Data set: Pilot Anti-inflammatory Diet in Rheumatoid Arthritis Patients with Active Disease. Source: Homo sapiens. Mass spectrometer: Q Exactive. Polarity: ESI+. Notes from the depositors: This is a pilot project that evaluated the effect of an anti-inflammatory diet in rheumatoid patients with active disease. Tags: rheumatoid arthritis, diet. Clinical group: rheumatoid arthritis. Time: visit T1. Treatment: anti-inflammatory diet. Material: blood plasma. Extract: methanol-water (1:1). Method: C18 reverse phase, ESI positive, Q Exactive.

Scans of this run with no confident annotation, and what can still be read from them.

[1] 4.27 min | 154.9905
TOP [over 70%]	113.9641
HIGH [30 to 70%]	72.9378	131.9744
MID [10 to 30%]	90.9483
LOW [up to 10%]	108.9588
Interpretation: Likely inorganic or metal-containing ion. Estimated probability 0.80.

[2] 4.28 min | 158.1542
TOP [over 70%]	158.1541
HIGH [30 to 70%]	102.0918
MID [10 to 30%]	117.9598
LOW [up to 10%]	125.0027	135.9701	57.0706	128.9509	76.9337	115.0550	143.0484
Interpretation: C9H20NO+; most likely C9H19NO as [M+H]+. No structure assigned.

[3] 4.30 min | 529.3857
TOP [over 70%]	58.0660 [C3H8N+]	529.3851 [C28H53N2O7+ precursor]
HIGH [30 to 70%]	140.1435 [C9H18N+]
MID [10 to 30%]	123.1171 [C9H15+]	342.2640 [C19H36NO4+]	83.0861 [C6H11+]	482.3831
LOW [up to 10%]	308.9144	156.1375	308.8835
Interpretation: C28H53N2O7+; most likely C28H52N2O7 as [M+H]+. No structure assigned. Estimated probability 0.84.

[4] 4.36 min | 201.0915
TOP [over 70%]	201.0911 [C13H13O2+ precursor]
HIGH [30 to 70%]	159.0804 [C11H11O+ (C2H2O lost)]
MID [10 to 30%]	177.9568	155.9747	131.9746	144.0573 [C10H8O+•]
LOW [up to 10%]	149.9854	104.1229
Interpretation: Ion formula probably C13H13O2+. Estimated probability 0.76.

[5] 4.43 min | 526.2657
TOP [over 70%]	287.2007 [C19H27O2+]
HIGH [30 to 70%]	205.1225 [C13H17O2+]	463.2337 [C25H35O8+ (CH5NO2 lost)]	191.1067 [C12H15O2+]	141.0181 [C6H5O4+]
MID [10 to 30%]	245.1538 [C16H21O2+]	217.1224 [C14H17O2+]
LOW [up to 10%]	85.0289 [C4H5O2+]	113.0237 [C5H5O3+]	159.0290 [C6H7O5+]
Interpretation: C26H40NO10+; most likely C26H36O10 as [M+NH4]+. No structure assigned. Class: Prenol lipids. Estimated probability 0.86.

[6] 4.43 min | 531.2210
TOP [over 70%]	355.1884 [C20H28NaO4+]	531.2200 [C26H36NaO10+ precursor]
HIGH [30 to 70%]	309.1820 [C19H26NaO2+]
LOW [up to 10%]	485.2128	214.8888	56.9382
Interpretation: Ion formula probably C26H36NaO10+. Estimated probability 0.82.

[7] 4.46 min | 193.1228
TOP [over 70%]	137.0598 [C8H9O2+ (C4H8 lost)]	147.1169 [C11H15+ (CH2O2 lost)]
HIGH [30 to 70%]	91.0548 [C7H7+]	93.0704 [C7H9+]
MID [10 to 30%]	193.1225 [C12H17O2+ precursor]	175.1117 [C12H15O+ (H2O lost)]	105.0704 [C8H9+ (C4H8O2 lost)]	119.0861 [C9H11+ (C3H6O2 lost)]
LOW [up to 10%]	109.0657 [C7H9O+ (C5H8O lost)]	79.0549 [C6H7+]
Interpretation: Tentatively Senkyunolide A, CCCCC1OC(=O)C2=C1CCC=C2 (C12H16O2, [M+H]+). Estimated probability 0.59.
Chance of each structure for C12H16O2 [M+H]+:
- 59% Senkyunolide A, CCCCC1OC(=O)C2=C1CCC=C2
- 41% other

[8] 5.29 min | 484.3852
TOP [over 70%]	89.0603 [C4H9O2+]
HIGH [30 to 70%]	133.0861 [C6H13O3+]
MID [10 to 30%]	85.1019 [C6H13+]	71.0865 [C5H11+]	177.1129 [C8H17O4+]	57.0707 [C4H9+]
LOW [up to 10%]	369.2556	409.7316	192.0406	89.9606
Interpretation: Tentatively CCCCCCCCCCOCCOCCOCCOCCOCCOCCOCCO or a related isomer (C24H50O8, [M+NH4]+). Class: Organooxygen compounds. Estimated probability 0.65.
Chance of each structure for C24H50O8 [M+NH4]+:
- 65% CCCCCCCCCCOCCOCCOCCOCCOCCOCCOCCO
- 35% other
